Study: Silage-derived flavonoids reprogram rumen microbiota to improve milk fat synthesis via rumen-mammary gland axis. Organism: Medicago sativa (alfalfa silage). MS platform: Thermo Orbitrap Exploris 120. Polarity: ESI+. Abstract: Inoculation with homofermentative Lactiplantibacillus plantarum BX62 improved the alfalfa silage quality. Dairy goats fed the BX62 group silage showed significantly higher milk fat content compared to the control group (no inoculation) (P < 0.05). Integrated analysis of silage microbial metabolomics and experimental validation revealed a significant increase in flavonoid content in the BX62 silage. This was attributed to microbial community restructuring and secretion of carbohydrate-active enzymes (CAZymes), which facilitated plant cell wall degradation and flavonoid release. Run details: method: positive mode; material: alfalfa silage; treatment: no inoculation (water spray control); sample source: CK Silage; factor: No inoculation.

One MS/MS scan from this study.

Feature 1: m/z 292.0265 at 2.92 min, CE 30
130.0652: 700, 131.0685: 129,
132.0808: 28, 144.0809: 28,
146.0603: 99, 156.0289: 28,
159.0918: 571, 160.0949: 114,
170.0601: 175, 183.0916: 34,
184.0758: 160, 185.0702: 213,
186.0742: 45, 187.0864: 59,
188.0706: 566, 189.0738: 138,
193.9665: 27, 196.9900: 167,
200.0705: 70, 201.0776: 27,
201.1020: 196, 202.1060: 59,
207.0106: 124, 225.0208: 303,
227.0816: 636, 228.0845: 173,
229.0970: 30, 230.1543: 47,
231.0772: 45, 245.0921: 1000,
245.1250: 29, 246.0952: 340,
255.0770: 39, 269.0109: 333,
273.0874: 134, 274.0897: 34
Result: Low-mass fragments fit 130.0652 C9H8N+. Often a marker: 130.0652 (indole methylene); isomers are possible. The spectrum may be mixed.
